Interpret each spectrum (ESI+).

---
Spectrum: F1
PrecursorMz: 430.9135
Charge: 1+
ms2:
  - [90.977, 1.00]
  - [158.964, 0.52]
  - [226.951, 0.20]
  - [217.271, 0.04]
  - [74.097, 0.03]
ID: Reads as salt cluster ion (C6H6O12Na7+). Elutes at 12.6 min.

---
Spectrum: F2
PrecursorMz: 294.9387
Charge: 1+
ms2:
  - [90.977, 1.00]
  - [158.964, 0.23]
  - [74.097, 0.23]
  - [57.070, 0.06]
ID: Likely inorganic or metal-containing ion. Elutes at 12.6 min.

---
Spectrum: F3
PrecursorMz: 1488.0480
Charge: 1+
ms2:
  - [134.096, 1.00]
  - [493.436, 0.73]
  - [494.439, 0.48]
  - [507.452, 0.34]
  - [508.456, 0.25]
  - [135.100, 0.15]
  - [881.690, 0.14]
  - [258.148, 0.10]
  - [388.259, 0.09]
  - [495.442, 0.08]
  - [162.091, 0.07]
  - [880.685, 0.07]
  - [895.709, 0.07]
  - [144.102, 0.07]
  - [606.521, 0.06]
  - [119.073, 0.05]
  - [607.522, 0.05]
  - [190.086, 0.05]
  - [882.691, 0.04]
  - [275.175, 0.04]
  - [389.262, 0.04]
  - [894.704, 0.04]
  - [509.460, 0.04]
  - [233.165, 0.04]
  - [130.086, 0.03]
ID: Low-mass fragments fit 162.091 C10H12NO+, 144.102 C7H14NO2+, 134.096 C9H12N+. No confident formula. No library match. Elutes at 12.6 min.

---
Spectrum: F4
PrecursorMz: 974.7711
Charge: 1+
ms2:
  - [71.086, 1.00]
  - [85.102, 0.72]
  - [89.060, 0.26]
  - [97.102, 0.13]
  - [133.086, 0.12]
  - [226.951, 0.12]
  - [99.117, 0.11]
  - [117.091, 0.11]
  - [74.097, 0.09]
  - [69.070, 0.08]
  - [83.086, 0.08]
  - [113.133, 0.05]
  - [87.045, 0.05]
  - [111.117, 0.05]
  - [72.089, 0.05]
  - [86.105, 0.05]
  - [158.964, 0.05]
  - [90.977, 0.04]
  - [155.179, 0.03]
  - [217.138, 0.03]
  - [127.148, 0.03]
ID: Low-mass fragments fit 97.102 C7H13+, 89.060 C4H9O2+, 85.102 C6H13+. No confident formula. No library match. Elutes at 12.6 min.

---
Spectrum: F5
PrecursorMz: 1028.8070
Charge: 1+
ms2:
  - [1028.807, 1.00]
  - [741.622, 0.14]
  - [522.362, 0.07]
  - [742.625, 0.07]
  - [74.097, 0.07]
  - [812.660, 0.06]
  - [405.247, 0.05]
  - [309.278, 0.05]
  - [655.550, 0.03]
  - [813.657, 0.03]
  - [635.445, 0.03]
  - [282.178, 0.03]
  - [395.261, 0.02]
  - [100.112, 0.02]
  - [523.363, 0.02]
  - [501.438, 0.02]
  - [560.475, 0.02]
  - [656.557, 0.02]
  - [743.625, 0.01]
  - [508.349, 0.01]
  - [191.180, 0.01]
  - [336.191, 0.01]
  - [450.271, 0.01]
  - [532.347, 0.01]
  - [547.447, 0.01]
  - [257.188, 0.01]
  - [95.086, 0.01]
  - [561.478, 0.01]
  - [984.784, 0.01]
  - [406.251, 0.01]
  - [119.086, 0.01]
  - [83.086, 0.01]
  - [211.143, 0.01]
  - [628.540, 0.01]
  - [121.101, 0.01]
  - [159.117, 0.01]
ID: Low-mass fragments fit 100.112 C6H14N+, 95.086 C7H11+, 74.097 C4H12N+. No confident formula. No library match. Elutes at 12.7 min.

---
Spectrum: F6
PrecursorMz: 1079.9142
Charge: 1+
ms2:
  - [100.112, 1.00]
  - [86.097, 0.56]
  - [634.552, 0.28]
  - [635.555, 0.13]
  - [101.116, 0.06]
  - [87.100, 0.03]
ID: Low-mass fragments fit 100.112 C6H14N+, 86.097 C5H12N+. No confident formula. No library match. Elutes at 12.7 min.

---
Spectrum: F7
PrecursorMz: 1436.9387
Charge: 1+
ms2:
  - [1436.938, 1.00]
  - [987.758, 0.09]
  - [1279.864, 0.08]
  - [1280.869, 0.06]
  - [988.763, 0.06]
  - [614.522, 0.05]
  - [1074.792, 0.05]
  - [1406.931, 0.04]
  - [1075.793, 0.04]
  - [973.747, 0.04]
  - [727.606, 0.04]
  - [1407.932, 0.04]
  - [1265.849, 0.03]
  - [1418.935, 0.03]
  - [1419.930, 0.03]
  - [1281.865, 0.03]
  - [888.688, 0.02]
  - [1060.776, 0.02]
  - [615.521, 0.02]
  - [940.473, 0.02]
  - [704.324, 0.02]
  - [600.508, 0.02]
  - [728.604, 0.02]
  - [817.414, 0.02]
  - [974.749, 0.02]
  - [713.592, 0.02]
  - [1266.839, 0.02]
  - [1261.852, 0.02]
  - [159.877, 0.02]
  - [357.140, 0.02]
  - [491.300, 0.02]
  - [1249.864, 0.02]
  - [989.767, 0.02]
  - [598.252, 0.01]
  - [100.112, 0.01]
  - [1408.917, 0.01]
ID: Neutral losses: CH2O to 1406.931. Low-mass fragments fit 100.112 C6H14N+. No confident formula. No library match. Elutes at 12.7 min.

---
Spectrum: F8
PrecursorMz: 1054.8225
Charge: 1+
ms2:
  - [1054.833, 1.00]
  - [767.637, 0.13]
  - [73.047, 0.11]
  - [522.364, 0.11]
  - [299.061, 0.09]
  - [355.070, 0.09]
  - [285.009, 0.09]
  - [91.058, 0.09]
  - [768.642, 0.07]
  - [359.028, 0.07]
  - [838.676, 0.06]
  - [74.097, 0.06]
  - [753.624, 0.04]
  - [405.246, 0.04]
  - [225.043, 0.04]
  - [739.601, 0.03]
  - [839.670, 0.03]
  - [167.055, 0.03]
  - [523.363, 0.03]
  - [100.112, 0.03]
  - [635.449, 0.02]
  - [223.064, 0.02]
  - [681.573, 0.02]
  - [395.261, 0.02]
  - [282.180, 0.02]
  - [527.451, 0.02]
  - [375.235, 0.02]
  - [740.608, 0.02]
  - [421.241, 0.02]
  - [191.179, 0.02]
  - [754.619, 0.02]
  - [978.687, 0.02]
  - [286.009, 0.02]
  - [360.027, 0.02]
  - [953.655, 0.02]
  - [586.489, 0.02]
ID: Likely siloxane background ion. Elutes at 12.7 min.

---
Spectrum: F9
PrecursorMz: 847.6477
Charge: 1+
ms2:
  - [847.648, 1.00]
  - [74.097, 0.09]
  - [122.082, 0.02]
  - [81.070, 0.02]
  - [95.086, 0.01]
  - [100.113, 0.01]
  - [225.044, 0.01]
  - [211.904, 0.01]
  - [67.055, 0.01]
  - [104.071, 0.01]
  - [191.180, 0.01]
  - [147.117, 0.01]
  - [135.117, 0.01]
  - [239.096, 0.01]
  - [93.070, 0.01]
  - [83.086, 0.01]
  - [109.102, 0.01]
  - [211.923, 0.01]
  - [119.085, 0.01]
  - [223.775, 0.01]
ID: Low-mass fragments fit 122.082 C4H12NO3+, 81.070 C6H9+, 67.055 C5H7+. No confident formula. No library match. Elutes at 12.7 min.

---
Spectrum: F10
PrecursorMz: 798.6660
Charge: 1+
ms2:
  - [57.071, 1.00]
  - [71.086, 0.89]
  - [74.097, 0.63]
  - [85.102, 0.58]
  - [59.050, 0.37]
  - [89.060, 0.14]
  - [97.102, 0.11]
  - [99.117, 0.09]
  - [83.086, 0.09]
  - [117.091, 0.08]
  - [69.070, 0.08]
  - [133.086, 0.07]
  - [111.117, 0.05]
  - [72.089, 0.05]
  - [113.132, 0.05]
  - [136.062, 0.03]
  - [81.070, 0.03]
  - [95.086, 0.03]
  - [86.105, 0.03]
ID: Low-mass fragments fit 89.060 C4H9O2+, 85.102 C6H13+, 74.097 C4H12N+. No confident formula. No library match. Elutes at 12.7 min.

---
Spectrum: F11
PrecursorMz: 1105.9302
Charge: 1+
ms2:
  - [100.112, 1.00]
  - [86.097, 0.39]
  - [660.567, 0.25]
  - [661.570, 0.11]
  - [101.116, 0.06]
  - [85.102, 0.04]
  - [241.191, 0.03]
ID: Low-mass fragments fit 100.112 C6H14N+, 86.097 C5H12N+. No confident formula. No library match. Elutes at 12.7 min.

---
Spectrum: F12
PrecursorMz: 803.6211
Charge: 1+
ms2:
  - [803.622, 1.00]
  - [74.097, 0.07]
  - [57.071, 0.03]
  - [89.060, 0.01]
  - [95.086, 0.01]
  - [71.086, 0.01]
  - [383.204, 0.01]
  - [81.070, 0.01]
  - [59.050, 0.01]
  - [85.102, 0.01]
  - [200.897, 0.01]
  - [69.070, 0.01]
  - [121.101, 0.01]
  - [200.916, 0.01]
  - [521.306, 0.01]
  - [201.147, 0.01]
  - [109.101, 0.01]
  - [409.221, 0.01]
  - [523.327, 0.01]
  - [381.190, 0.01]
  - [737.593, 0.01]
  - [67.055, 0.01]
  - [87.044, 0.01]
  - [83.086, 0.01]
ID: Low-mass fragments fit 95.086 C7H11+, 89.060 C4H9O2+, 74.097 C4H12N+. No confident formula. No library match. Elutes at 12.7 min.

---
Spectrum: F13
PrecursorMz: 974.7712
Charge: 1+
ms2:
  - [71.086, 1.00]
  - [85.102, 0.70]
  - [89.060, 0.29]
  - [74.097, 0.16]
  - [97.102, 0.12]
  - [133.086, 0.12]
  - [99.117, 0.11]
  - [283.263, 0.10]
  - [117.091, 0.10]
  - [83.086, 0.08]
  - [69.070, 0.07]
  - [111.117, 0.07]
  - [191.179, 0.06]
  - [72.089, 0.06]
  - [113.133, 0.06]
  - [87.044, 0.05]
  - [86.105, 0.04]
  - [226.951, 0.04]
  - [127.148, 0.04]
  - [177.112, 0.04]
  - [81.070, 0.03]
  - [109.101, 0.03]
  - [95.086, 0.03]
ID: Low-mass fragments fit 89.060 C4H9O2+, 85.102 C6H13+, 74.097 C4H12N+. No confident formula. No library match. Elutes at 12.7 min.

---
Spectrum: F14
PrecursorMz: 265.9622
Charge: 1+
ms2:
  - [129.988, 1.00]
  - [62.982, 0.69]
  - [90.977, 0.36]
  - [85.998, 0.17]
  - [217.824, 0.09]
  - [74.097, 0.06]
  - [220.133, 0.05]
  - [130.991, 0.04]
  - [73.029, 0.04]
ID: Likely inorganic or metal-containing ion. Elutes at 12.7 min.

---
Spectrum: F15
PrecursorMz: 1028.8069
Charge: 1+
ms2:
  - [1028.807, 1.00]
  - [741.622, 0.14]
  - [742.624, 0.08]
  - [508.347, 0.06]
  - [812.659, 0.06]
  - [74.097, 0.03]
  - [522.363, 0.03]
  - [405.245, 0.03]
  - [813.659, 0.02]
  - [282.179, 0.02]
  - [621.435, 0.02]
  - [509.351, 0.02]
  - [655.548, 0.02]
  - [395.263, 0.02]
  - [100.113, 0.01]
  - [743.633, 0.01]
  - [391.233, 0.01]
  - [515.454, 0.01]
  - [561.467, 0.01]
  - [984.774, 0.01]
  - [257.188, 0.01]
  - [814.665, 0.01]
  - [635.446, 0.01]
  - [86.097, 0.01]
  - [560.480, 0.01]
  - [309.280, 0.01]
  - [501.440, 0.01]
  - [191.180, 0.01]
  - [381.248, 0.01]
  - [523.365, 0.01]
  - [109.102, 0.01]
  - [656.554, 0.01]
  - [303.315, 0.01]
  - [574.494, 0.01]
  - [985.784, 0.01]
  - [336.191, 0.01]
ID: Low-mass fragments fit 109.102 C8H13+, 86.097 C5H12N+, 74.097 C4H12N+. No confident formula. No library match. Elutes at 12.8 min.

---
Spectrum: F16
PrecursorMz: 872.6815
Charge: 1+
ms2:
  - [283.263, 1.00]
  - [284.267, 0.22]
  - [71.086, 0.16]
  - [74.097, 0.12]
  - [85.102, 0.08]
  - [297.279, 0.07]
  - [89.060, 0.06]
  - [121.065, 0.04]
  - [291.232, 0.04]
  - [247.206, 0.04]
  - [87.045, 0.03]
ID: Fragments: 297.279 C19H37O2+, 283.263 C18H35O2+, 85.102 C6H13+, 71.086 C5H11+. Likely CCCCCCCCCCCCCCCC(=O)OCCOCCOCCOCCOCCOCCOCCOCCOCCOc1ccc(CCCCCCCCC)cc1 or a close isomer (C49H90O11, [M+NH4]+). Elutes at 12.8 min.
Structure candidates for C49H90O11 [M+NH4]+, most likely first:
- CCCCCCCCCCCCCCCC(=O)OCCOCCOCCOCCOCCOCCOCCOCCOCCOc1ccc(CCCCCCCCC)cc1 74%
- not listed 26%

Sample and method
Source given for the study: environmental samples
Mass spectrometer: Q Exactive HF
Preparation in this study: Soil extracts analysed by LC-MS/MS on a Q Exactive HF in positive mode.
Material: forest soil
Setting: forest
Method: positive mode LC-MS/MS, Q Exactive HF
Dataset: Tuebingen Forest Soil Meta-Metabolome
Keywords: Soil, Meta-Metabolome
